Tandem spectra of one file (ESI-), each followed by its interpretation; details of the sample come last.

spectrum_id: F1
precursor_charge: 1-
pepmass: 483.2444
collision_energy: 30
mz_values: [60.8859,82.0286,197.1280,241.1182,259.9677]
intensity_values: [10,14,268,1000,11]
ion: [null,null,"C10H17N2O2-","C11H17N2O4-",null]
Ion formula probably C22H35N4O8-. (p = 0.60). It comes off at 5.3 min.

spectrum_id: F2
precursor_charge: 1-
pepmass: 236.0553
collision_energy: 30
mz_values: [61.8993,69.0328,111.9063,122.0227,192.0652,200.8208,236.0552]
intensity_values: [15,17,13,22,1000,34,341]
ion: [null,null,null,null,"C10H10NO3- (loss of CO2)",null,"C11H10NO5- (precursor)"]
C11H10NO5-; most likely C11H11NO5 as [M-H]-. No structure assigned. (p = 0.76). It comes off at 5.3 min.

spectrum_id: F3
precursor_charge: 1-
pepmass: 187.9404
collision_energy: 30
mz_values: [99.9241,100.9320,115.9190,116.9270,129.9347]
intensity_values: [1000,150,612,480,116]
Reads as inorganic or metal-containing ion. (p = 0.80). It comes off at 5.3 min.

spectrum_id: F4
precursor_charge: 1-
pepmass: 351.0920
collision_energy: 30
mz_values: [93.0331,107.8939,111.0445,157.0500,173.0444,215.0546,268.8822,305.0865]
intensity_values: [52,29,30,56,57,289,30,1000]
ion: ["C6H5O-",null,null,"C7H9O4-","C7H9O5-","C9H11O6-",null,"C12H17O9- (loss of CH2O2)"]
Ion formula probably C13H19O11-. (p = 0.79). It comes off at 5.4 min.

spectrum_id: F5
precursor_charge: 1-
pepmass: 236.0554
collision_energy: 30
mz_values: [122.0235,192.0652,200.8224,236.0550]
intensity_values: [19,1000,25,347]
ion: [null,"C10H10NO3- (loss of CO2)",null,"C11H10NO5- (precursor)"]
C11H10NO5-; most likely C11H11NO5 as [M-H]-. No structure assigned. (p = 0.85). It comes off at 5.4 min.

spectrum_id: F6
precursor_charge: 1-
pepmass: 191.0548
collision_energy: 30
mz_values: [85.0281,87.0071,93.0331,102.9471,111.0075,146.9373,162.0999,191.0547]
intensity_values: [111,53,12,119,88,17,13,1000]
ion: ["C4H5O2-","C3H3O3-","C6H5O- (loss of CH6O5)",null,"C5H3O3- (loss of C2H8O3)",null,null,"C7H11O6- (precursor)"]
Ion formula C7H11O6-; adduct and structure open. Class: Organooxygen compounds. (p = 1.00). It comes off at 5.4 min.

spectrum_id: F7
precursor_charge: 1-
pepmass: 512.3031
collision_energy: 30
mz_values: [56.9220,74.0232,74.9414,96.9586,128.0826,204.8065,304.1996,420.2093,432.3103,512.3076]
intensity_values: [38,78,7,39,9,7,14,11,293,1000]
Tentative formulas, best first: C27H46NO6S- (72% of fragment height). Top candidate: [M-H]- of C27H47NO6S. Assuming C27H46NO6S-: peaks explained: 96.9586 HO4S-, 74.0232 C2H4NO2-. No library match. It comes off at 5.4 min.

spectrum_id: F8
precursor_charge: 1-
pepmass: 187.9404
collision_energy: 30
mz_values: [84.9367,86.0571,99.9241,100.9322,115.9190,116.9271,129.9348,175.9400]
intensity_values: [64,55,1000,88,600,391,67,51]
Reads as inorganic or metal-containing ion. (p = 0.80). It comes off at 5.4 min.

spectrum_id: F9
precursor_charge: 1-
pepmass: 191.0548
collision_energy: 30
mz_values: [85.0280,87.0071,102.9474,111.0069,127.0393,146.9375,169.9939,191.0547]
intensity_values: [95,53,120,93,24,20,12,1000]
ion: ["C4H5O2-","C3H3O3-",null,"C5H3O3- (loss of C2H8O3)","C6H7O3- (loss of CH2O2 + H2O)",null,null,"C7H11O6- (precursor)"]
Ion formula C7H11O6-; adduct and structure open. Class: Organooxygen compounds. (p = 1.00). It comes off at 5.4 min.

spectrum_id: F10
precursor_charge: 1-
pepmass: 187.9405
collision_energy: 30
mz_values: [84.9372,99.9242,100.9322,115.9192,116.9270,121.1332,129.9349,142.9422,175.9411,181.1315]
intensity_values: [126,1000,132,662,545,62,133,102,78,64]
Reads as inorganic or metal-containing ion. (p = 0.80). It comes off at 5.5 min.

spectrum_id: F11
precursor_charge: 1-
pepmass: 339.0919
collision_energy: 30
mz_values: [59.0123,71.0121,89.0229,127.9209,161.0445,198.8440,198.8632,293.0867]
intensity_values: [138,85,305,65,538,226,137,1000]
ion: ["C2H3O2-","C3H3O2-","C3H5O3-",null,"C6H9O5-",null,null,"C11H17O9- (loss of CH2O2)"]
Ion formula probably C12H19O11-. (p = 0.51). It comes off at 5.6 min.

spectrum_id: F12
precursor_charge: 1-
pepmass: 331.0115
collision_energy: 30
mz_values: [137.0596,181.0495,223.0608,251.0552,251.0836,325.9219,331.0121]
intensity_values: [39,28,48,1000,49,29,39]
Tentative formulas, best first: C12H11O9S- (69% of fragment height). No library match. It comes off at 5.6 min.

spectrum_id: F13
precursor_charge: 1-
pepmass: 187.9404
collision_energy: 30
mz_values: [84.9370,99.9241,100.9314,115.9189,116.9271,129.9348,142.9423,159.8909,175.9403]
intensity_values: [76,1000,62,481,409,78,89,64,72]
Reads as inorganic or metal-containing ion. (p = 0.80). It comes off at 5.6 min.

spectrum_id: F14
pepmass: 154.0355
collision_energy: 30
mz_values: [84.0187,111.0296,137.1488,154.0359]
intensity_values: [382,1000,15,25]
C4H4N5O2-; most likely C4H5N5O2 as [M-H]-. No structure assigned. This scan alone may not settle the call. (p = 0.78). It comes off at 5.7 min.
Structure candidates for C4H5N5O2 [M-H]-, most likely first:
- 2,4-diamino-5-nitroso-1H-pyrimidin-6-one, Nc1nc(N)c(N=O)c(=O)[nH]1: 0.12
- none of these: 0.88

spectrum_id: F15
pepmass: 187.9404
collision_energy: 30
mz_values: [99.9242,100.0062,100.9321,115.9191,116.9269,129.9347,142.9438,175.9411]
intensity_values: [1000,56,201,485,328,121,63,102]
Reads as inorganic or metal-containing ion. (p = 0.80). It comes off at 5.7 min.

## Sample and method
Organism: Homo sapiens
Mass spectrometer: Thermo Q Exactive Plus Orbitrap
Run details: time: time point 14; material: jejunum lumen supernatant; method: HILIC, negative mode; factor: Time point 14
Dataset: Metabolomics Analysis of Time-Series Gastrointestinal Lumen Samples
